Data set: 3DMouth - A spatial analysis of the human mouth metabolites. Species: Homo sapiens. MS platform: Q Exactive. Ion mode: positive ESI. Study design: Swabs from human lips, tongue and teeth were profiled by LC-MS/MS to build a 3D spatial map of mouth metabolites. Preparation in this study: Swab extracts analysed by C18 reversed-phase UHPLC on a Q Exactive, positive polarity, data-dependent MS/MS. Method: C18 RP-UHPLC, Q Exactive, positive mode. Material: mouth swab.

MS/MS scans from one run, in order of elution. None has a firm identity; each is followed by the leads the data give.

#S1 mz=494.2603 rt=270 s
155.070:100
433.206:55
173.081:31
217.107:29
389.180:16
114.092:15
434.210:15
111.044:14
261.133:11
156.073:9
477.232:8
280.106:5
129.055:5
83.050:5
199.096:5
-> Ion formula probably C22H40NO11+. Confidence 0.69.
Assigned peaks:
  477.232 C22H37O11+
  433.206 C20H33O10+
  389.180 C18H29O9+
  261.133 C12H21O6+
  217.107 C10H17O5+
  199.096 C10H15O4+
  129.055 C6H9O3+
  111.044 C6H7O2+
  83.050 C5H7O+

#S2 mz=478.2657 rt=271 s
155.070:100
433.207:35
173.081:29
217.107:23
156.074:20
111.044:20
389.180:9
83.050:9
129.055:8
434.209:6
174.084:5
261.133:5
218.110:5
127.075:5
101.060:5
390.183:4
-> C22H40NO10+; most likely C22H36O10 as [M+NH4]+. No structure assigned. This scan alone may not settle the call. Confidence 0.83.
Assigned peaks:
  433.207 C20H33O10+
  389.180 C18H29O9+
  261.133 C12H21O6+
  217.107 C10H17O5+
  129.055 C6H9O3+
  127.075 C7H11O2+
  111.044 C6H7O2+
  101.060 C5H9O2+
  83.050 C5H7O+

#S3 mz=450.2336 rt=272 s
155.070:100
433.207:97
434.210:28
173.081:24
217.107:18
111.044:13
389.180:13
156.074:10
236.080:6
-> Likely 1,4,7,14,17,20-hexaoxacyclohexacosane-8,13,21,26-tetrone, O=C1CCCCC(=O)OCCOCCOC(=O)CCCCC(=O)OCCOCCO1 (C20H32O10, [M+NH4]+). Likely class: Carboxylic acids and derivatives. Confidence 0.74.
Candidates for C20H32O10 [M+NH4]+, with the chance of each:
  1,4,7,14,17,20-hexaoxacyclohexacosane-8,13,21,26-tetrone, O=C1CCCCC(=O)OCCOCCOC(=O)CCCCC(=O)OCCOCCO1 (74%)
  something else (26%)
Assigned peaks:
  433.207 C20H33O10+
  389.180 C18H29O9+
  217.107 C10H17O5+
  111.044 C6H7O2+

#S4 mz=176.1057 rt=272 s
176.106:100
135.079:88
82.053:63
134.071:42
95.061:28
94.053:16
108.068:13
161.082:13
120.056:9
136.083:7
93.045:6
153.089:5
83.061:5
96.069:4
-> Formula: undetermined. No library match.

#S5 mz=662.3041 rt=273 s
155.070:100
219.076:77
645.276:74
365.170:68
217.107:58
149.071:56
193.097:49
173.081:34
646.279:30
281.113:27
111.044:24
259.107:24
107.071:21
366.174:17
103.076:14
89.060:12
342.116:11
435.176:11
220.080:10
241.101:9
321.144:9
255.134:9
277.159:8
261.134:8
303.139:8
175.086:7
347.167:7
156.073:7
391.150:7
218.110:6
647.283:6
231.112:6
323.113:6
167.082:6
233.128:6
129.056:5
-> Ion formula probably C31H44N5O11+. Confidence 0.63.
Assigned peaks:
  645.276 C31H41N4O11+
  281.113 C13H17N2O5+
  277.159 C20H21O+
  255.134 C12H19N2O4+
  241.101 C19H13+
  219.076 C11H11N2O3+
  217.107 C10H17O5+
  193.097 C10H13N2O2+
  167.082 C8H11N2O2+
  149.071 C8H9N2O+
  111.044 C6H7O2+
  107.071 C4H11O3+
  103.076 C5H11O2+
  89.060 C4H9O2+

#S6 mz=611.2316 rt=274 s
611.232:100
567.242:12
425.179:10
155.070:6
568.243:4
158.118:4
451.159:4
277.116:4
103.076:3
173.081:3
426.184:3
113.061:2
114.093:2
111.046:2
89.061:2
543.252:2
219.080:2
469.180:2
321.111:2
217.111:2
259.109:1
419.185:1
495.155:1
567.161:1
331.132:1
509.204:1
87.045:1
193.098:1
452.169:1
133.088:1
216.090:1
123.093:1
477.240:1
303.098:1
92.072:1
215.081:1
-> Precursor loses CO2 to 567.242. By mass alone: 123.093 C7H11N2+, 114.093 C6H12NO+, 113.061 C6H9O2+, 89.061 C4H9O2+, 87.045 C4H7O2+. Often a marker: 89.061 (polyethylene glycol unit); isomers are possible. Formula: undetermined. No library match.

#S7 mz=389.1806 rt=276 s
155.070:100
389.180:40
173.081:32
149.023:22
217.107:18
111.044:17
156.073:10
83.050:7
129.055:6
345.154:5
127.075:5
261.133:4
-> Ion formula probably C18H29O9+. May be an in-source fragment. Confidence 0.85.
Assigned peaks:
  389.180 precursor
  345.154 C16H25O8+
  261.133 C12H21O6+
  217.107 C10H17O5+
  149.023 C8H5O3+
  129.055 C6H9O3+
  127.075 C7H11O2+
  111.044 C6H7O2+
  83.050 C5H7O+

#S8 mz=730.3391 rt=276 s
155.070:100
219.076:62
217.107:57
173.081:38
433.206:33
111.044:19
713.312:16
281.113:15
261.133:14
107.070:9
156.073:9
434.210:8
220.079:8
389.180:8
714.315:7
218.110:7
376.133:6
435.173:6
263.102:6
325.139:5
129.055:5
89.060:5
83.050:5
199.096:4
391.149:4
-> Precursor loses NH3 to 713.312. By mass alone: 107.070 C4H11O3+, 89.060 C4H9O2+. Formula: undetermined. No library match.

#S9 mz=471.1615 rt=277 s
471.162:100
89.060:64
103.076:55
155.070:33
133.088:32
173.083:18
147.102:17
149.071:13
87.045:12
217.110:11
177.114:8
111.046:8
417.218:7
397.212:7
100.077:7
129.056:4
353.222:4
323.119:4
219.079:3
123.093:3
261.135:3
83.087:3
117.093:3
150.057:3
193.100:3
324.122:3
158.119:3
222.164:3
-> Ion formula probably C20H32KO10+. Confidence 0.57.
Candidates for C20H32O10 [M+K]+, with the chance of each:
  1,4,7,14,17,20-hexaoxacyclohexacosane-8,13,21,26-tetrone, O=C1CCCCC(=O)OCCOCCOC(=O)CCCCC(=O)OCCOCCO1 (49%)
  something else (51%)
Assigned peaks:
  471.162 precursor
  261.135 C12H21O6+
  219.079 C11H16KO2+
  193.100 C10H18KO+
  147.102 C7H15O3+
  129.056 C6H9O3+
  117.093 C6H13O2+
  111.046 C6H7O2+
  103.076 C5H11O2+
  89.060 C4H9O2+
  87.045 C4H7O2+
  83.087 C6H11+

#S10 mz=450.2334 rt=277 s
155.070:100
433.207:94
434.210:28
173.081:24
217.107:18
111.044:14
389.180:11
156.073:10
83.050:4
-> Likely 1,4,7,14,17,20-hexaoxacyclohexacosane-8,13,21,26-tetrone, O=C1CCCCC(=O)OCCOCCOC(=O)CCCCC(=O)OCCOCCO1 (C20H32O10, [M+NH4]+). Likely class: Carboxylic acids and derivatives. Confidence 0.74.
Candidates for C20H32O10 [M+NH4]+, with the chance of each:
  1,4,7,14,17,20-hexaoxacyclohexacosane-8,13,21,26-tetrone, O=C1CCCCC(=O)OCCOCCOC(=O)CCCCC(=O)OCCOCCO1 (74%)
  something else (26%)
Assigned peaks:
  433.207 C20H33O10+
  389.180 C18H29O9+
  217.107 C10H17O5+
  111.044 C6H7O2+
  83.050 C5H7O+

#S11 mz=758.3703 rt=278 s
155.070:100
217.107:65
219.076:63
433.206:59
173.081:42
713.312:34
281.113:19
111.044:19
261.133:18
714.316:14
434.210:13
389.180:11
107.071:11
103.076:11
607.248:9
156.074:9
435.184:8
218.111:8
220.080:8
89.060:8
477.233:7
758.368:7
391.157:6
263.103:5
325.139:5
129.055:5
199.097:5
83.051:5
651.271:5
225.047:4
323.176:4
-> Precursor loses C2H7N to 713.312. By mass alone: 107.071 C4H11O3+, 89.060 C4H9O2+. Formula: undetermined. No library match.

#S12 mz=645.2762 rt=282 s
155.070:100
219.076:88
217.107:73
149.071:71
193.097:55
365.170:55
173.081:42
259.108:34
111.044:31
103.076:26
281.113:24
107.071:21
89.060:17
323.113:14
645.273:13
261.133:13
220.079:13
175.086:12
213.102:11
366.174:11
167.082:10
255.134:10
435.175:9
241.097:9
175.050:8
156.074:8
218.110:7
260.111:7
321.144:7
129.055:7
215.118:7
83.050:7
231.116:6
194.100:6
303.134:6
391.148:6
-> By mass alone: 107.071 C4H11O3+, 89.060 C4H9O2+. Often a marker: 89.060 (polyethylene glycol unit); isomers are possible. Formula: undetermined. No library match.

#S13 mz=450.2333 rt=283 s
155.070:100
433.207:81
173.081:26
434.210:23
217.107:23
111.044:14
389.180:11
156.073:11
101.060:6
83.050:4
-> Likely 1,4,7,14,17,20-hexaoxacyclohexacosane-8,13,21,26-tetrone, O=C1CCCCC(=O)OCCOCCOC(=O)CCCCC(=O)OCCOCCO1 (C20H32O10, [M+NH4]+). Confidence 0.74.
Candidates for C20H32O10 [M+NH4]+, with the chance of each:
  1,4,7,14,17,20-hexaoxacyclohexacosane-8,13,21,26-tetrone, O=C1CCCCC(=O)OCCOCCOC(=O)CCCCC(=O)OCCOCCO1 (74%)
  something else (26%)
Assigned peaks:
  433.207 C20H33O10+
  389.180 C18H29O9+
  217.107 C10H17O5+
  111.044 C6H7O2+
  101.060 C5H9O2+
  83.050 C5H7O+

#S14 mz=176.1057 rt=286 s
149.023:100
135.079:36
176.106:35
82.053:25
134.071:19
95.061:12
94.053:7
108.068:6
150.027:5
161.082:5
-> Ion formula probably C11H14NO+. The call may need more than this one scan. Much of the strong signal is not assigned to this ion.

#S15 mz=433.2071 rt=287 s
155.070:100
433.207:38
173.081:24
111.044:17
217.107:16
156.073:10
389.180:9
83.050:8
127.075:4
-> Tentatively 1,4,7,14,17,20-hexaoxacyclohexacosane-8,13,21,26-tetrone, O=C1CCCCC(=O)OCCOCCOC(=O)CCCCC(=O)OCCOCCO1 (C20H32O10, [M+H]+). Likely class: Carboxylic acids and derivatives. Confidence 0.67.
Candidates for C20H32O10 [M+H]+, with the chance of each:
  1,4,7,14,17,20-hexaoxacyclohexacosane-8,13,21,26-tetrone, O=C1CCCCC(=O)OCCOCCOC(=O)CCCCC(=O)OCCOCCO1 (67%)
  something else (33%)
Assigned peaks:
  433.207 precursor
  389.180 C18H29O9+
  217.107 C10H17O5+
  127.075 C7H11O2+
  111.044 C6H7O2+
  83.050 C5H7O+

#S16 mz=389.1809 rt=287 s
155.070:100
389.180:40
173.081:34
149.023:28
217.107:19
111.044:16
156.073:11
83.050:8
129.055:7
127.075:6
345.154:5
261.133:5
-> Tentatively 1,4,7,14,17-pentaoxacyclotricosane-8,13,18,23-tetrone, O=C1CCCCC(=O)OCCOC(=O)CCCCC(=O)OCCOCCO1 (C18H28O9, [M+H]+). Confidence 0.65.
Candidates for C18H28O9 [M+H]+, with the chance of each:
  1,4,7,14,17-pentaoxacyclotricosane-8,13,18,23-tetrone, O=C1CCCCC(=O)OCCOC(=O)CCCCC(=O)OCCOCCO1 (65%)
  something else (35%)
Assigned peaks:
  389.180 precursor
  345.154 C16H25O8+
  261.133 C12H21O6+
  217.107 C10H17O5+
  149.023 C8H5O3+
  129.055 C6H9O3+
  127.075 C7H11O2+
  111.044 C6H7O2+
  83.050 C5H7O+
